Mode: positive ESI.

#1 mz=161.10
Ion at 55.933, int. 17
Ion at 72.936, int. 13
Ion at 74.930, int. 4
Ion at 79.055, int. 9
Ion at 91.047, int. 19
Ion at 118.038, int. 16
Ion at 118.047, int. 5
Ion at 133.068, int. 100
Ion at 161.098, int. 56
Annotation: Likely inorganic or metal-containing ion. This scan alone may not settle the call. (p = 0.78). Retention time: 8.9 min.

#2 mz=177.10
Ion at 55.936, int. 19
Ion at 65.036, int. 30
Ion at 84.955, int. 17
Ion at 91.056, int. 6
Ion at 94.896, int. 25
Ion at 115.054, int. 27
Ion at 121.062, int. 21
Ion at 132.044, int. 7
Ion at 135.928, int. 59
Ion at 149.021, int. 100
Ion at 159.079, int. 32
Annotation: Likely inorganic or metal-containing ion. This scan alone may not settle the call. (p = 0.78). Retention time: 8.9 min.

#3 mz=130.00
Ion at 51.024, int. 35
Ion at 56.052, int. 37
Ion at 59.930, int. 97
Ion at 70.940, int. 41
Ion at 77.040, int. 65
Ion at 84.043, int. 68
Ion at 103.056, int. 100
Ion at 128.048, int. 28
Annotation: Likely inorganic or metal-containing ion. This scan alone may not settle the call. (p = 0.78). Retention time: 8.9 min.

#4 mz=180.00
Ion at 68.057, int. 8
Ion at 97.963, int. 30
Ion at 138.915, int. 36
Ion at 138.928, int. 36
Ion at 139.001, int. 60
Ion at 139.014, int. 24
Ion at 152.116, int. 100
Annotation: Likely inorganic or metal-containing ion. This scan alone may not settle the call. (p = 0.78). Retention time: 8.9 min.

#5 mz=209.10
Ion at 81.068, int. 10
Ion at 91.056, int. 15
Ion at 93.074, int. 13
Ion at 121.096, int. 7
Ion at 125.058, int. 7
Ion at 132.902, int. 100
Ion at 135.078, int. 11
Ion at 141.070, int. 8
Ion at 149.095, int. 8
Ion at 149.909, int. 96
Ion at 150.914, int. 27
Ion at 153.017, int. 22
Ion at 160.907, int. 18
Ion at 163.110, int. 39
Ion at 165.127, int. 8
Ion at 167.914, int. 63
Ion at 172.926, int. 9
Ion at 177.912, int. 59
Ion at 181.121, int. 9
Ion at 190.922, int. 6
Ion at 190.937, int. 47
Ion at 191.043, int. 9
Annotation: Likely inorganic or metal-containing ion. This scan alone may not settle the call. (p = 0.78). Retention time: 8.9 min.

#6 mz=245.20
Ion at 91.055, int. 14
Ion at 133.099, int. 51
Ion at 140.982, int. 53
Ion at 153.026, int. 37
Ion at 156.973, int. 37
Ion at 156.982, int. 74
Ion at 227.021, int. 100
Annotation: Likely inorganic or metal-containing ion. This scan alone may not settle the call. (p = 0.78). Retention time: 8.9 min.

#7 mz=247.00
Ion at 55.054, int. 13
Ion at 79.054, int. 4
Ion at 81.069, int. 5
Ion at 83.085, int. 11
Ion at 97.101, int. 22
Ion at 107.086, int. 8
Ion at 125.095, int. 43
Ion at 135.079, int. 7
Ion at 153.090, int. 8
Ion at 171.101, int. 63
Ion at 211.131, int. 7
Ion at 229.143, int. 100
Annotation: Small ions: 55.054 C4H7+. Retention time: 8.9 min.

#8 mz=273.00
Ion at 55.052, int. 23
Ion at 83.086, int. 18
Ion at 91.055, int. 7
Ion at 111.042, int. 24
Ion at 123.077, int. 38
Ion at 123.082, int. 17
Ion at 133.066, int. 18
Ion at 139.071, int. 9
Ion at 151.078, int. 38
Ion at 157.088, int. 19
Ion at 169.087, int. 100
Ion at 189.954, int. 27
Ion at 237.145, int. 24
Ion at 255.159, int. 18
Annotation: Likely inorganic or metal-containing ion. This scan alone may not settle the call. (p = 0.78). Retention time: 8.9 min.

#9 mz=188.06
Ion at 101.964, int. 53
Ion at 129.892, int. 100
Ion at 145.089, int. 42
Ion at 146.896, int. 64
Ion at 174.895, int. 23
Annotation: Likely inorganic or metal-containing ion. This scan alone may not settle the call. (p = 0.78). Retention time: 8.9 min.

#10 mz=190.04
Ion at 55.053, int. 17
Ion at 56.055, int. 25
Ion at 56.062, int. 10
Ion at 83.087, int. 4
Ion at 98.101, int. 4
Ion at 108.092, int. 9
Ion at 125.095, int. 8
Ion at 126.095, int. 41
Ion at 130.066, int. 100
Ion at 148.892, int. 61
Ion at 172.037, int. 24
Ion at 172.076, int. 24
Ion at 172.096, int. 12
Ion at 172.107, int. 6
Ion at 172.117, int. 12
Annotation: Likely inorganic or metal-containing ion. This scan alone may not settle the call. (p = 0.78). Retention time: 8.9 min.

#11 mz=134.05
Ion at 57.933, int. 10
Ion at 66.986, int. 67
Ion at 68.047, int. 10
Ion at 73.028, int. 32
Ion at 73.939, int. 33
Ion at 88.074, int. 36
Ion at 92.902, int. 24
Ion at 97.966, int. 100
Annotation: Likely inorganic or metal-containing ion. This scan alone may not settle the call. (p = 0.78). Retention time: 8.9 min.

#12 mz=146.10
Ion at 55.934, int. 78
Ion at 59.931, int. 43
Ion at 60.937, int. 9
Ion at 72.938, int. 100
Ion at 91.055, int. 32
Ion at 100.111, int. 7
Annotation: Likely inorganic or metal-containing ion. This scan alone may not settle the call. (p = 0.78). Retention time: 9.0 min.

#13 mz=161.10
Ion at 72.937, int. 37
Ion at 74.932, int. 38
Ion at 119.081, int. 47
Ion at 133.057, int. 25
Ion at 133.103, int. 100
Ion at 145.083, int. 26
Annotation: Likely inorganic or metal-containing ion. This scan alone may not settle the call. (p = 0.78). Retention time: 9.0 min.

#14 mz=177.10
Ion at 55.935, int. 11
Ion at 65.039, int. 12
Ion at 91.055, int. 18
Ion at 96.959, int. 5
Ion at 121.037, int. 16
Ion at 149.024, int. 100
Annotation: Likely inorganic or metal-containing ion. This scan alone may not settle the call. (p = 0.78). Retention time: 9.0 min.

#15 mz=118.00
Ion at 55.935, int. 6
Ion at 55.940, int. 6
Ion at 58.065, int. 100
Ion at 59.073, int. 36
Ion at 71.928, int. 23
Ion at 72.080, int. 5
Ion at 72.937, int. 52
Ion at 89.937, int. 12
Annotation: Likely inorganic or metal-containing ion. (p = 0.80). Retention time: 9.0 min.

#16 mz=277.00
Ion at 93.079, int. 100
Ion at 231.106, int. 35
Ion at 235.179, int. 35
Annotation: Likely inorganic or metal-containing ion. This scan alone may not settle the call. (p = 0.78). Retention time: 9.0 min.

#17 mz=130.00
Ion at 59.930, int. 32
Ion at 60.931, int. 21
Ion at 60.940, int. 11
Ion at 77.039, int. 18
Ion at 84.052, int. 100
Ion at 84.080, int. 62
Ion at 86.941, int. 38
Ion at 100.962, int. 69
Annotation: Likely inorganic or metal-containing ion. This scan alone may not settle the call. (p = 0.78). Retention time: 9.0 min.

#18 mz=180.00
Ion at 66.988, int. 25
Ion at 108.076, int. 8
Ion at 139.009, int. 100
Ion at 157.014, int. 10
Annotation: Likely inorganic or metal-containing ion. This scan alone may not settle the call. (p = 0.78). Retention time: 9.0 min.

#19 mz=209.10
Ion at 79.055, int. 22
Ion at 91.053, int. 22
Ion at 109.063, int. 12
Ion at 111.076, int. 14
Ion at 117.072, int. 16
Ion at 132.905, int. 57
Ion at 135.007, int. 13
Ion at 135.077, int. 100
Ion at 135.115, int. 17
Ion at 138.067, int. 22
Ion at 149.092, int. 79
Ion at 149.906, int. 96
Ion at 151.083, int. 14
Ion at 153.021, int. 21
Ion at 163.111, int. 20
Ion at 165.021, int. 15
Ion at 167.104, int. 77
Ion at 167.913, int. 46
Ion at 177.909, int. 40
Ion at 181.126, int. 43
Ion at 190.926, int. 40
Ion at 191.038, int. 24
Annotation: Likely inorganic or metal-containing ion. This scan alone may not settle the call. (p = 0.78). Retention time: 9.0 min.

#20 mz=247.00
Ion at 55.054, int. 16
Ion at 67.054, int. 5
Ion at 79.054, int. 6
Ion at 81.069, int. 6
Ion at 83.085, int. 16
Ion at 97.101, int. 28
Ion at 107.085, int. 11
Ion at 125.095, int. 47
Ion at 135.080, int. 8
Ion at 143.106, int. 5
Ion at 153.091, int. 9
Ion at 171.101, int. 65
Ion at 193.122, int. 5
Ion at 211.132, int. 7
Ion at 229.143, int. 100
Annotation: Small ions: 79.054 C6H7+, 55.054 C4H7+. Retention time: 9.0 min.

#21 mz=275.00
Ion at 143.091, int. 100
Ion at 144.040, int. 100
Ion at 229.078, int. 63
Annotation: Likely inorganic or metal-containing ion. This scan alone may not settle the call. (p = 0.78). Retention time: 9.0 min.

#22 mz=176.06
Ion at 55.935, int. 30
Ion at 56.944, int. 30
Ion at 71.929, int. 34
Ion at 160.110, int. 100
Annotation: Likely inorganic or metal-containing ion. This scan alone may not settle the call. (p = 0.78). Retention time: 9.0 min.

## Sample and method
Sample origin: Mus musculus
Acquired on: ABI Sciex 5600 TripleTOF
Material: serum
Genotype: wild type
Treatment: none (chow diet)
Sample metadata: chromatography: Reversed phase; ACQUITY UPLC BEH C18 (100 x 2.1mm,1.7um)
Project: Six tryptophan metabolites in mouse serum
